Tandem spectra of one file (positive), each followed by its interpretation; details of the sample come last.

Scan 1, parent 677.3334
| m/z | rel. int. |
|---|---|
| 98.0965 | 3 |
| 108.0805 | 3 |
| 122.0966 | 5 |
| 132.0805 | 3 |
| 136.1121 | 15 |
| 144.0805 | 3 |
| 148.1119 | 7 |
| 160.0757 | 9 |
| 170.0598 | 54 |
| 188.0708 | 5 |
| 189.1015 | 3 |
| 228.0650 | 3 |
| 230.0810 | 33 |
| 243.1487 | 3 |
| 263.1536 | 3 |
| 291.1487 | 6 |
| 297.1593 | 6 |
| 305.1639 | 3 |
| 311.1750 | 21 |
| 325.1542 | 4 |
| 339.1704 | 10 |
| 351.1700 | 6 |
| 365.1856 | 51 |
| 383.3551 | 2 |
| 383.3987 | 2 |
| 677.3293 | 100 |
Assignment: Fragments with one fitting formula: 148.1119 C10H14N+, 144.0805 C10H10N+, 136.1121 C9H14N+, 122.0966 C8H12N+, 108.0805 C7H10N+, 98.0965 C6H12N+. No formula scored well. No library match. Retention 199 s.

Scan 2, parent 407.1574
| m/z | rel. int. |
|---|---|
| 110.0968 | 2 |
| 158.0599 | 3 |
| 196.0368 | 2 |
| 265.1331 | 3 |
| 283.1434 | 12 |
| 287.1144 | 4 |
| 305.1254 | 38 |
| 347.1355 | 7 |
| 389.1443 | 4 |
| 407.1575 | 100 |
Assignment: Best ion formula, uncertain: C21H24N2NaO5+. (p = 0.70). Retention 200 s.
Candidates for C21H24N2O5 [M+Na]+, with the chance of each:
CC(=O)OCC(OC(C)=O)C1CC(=O)N2CCc3c([nH]c4ccccc34)C2C1 (0.16)
1-[N-(1-acetyloxyethyl)-3-benzamidoanilino]ethyl acetate, CC(=O)OC(C)N(c1cccc(NC(=O)c2ccccc2)c1)C(C)OC(C)=O (0.05)
none of these (0.79)
Peaks:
110.0968: C7H12N+
158.0599: C10H8NO+
196.0368: C10H7NNaO2+
305.1254: C17H18N2NaO2+
407.1575: C21H24N2NaO5+ (precursor)

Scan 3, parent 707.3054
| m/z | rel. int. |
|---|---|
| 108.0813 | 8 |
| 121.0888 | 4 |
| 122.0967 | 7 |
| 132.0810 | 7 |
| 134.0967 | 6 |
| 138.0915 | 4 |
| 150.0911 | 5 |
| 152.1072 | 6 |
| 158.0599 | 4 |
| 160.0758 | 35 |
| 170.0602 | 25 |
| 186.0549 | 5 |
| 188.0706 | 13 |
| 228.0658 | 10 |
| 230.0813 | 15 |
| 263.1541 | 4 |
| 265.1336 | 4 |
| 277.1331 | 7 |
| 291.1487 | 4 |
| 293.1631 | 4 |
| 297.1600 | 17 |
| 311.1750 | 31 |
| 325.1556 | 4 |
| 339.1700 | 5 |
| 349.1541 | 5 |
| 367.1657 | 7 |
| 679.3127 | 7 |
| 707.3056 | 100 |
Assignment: Neutral losses: CO to 679.3127. Fragments with one fitting formula: 134.0967 C9H12N+, 132.0810 C9H10N+, 122.0967 C8H12N+, 108.0813 C7H10N+. No formula scored well. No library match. Retention 196 s.

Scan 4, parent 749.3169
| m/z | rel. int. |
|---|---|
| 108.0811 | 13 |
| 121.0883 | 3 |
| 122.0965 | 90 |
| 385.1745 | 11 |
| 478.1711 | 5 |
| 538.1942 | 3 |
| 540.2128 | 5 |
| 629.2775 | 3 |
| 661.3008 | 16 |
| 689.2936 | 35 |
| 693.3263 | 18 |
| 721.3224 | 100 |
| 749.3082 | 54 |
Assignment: Neutral losses: CO to 721.3224. Fragments with one fitting formula: 122.0965 C8H12N+, 108.0811 C7H10N+. Ranked ion formulas (unconfirmed): C33H53N2O15S+ 0.10; C36H49N2O15+ 0.10. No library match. Retention 199 s.

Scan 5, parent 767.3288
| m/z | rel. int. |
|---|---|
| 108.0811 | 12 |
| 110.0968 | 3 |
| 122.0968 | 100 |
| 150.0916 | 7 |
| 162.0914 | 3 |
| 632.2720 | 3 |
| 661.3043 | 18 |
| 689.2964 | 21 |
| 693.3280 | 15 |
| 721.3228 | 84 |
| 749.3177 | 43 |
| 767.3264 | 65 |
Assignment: Neutral losses: H2O to 749.3177, CH2O2 to 721.3228, C2H2O3 to 693.3280. Fragments with one fitting formula: 122.0968 C8H12N+, 108.0811 C7H10N+. No formula scored well. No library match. Retention 195 s.

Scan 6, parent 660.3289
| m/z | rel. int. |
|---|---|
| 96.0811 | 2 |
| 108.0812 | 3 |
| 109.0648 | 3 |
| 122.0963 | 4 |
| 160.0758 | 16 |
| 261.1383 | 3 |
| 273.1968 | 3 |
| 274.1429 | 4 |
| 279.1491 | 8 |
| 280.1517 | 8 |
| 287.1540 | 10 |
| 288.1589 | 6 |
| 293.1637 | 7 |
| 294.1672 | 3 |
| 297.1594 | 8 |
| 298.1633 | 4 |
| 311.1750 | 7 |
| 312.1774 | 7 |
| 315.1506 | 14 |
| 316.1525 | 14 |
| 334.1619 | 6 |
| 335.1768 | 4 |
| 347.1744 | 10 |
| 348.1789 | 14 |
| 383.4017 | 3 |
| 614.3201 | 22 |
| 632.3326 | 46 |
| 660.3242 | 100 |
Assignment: Fragments with one fitting formula: 122.0963 C8H12N+, 108.0812 C7H10N+, 96.0811 C6H10N+. No formula scored well. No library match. Retention 194 s.

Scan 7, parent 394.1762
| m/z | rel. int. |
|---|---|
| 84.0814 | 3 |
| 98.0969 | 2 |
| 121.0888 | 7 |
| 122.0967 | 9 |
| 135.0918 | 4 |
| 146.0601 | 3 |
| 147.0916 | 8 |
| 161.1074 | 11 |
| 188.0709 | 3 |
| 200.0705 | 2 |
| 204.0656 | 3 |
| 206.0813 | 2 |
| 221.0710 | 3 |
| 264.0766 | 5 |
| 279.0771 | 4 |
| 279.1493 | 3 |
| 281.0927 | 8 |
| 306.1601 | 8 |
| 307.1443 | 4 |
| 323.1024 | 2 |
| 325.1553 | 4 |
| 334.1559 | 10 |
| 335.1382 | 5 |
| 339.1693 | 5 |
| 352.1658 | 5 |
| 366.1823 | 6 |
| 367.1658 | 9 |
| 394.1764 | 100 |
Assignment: Best ion formula, uncertain: C22H24N3O4+. (p = 0.59). Retention 194 s.
Peaks:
84.0814: C5H10N+
98.0969: C6H12N+
121.0888: C8H11N+•
122.0967: C8H12N+
135.0918: C8H11N2+
146.0601: C9H8NO+
147.0916: C9H11N2+
161.1074: C10H13N2+
188.0709: C11H10NO2+
200.0705: C12H10NO2+
204.0656: C11H10NO3+
206.0813: C11H12NO3+
221.0710: C14H9N2O+
264.0766: C15H10N3O2+
279.0771: C16H11N2O3+
279.1493: C18H19N2O+
281.0927: C16H13N2O3+
306.1601: C19H20N3O+ loss of C3H4O3
307.1443: C19H19N2O2+ loss of C3H5NO2
323.1024: C18H15N2O4+ loss of C4H9N
325.1553: C19H21N2O3+ loss of C3H3NO
334.1559: C20H20N3O2+ loss of C2H4O2
335.1382: C20H19N2O3+ loss of C2H5NO
352.1658: C20H22N3O3+ loss of C2H2O
366.1823: C21H24N3O3+ loss of CO
367.1658: C21H23N2O4+ loss of HCN
394.1764: C22H24N3O4+ (precursor)

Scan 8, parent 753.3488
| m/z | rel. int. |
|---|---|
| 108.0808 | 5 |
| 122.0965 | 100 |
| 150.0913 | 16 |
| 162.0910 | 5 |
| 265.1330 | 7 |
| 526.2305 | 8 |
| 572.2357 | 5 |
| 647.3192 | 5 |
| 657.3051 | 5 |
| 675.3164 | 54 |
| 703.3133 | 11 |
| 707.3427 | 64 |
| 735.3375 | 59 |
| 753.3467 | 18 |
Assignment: Best ion formula, uncertain: C42H49N4O9+. (p = 0.61). Retention 198 s.
Candidates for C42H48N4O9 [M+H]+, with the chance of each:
CCC1=CC2CN(C1)Cc1c([nH]c3ccccc13)C(C(=O)O)(c1cc3c(cc1O)N(C)C1C(O)(C(=O)OC)C(OC(=O)O)C4(CC)C=CCN5CCC31C54)C2 (0.05)
COC(=O)N1c2cc(N3c4ccccc4C45CCN6CC=CC7(CCC(C(=O)OC)(C7)C34O)C65)ccc2C23CCNCC(O)C(O)C4CCC12C(C4)C(=O)O3 (in silico) (0.04)
COC(=O)N1c2cc(N3c4ccccc4C45CCN6CC(O)C(O)C7(CCC(C(=O)OC)(C7)C34O)C65)ccc2C23CCNCC=CC4CCC12C(C4)C(=O)O3 (in silico) (0.03)
none of these (0.88)
Peaks:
108.0808: C7H10N+
122.0965: C8H12N+
150.0913: C9H12NO+
162.0910: C10H12NO+
265.1330: C17H17N2O+
657.3051: C39H45O9+ loss of C3H4N4
703.3133: C41H43N4O7+ loss of CH6O2
707.3427: C41H47N4O7+ loss of CH2O2
735.3375: C42H47N4O8+ loss of H2O
753.3467: C42H49N4O9+ (precursor)

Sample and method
Organism: Tabernaemontana bovina
Mass spectrometer: Q Exactive
Method: Q Exactive, reverse phase C18, ESI positive
Extract: ethyl acetate (100%)
Material: leaves
Project: sdiv ecometabolomics toydataset
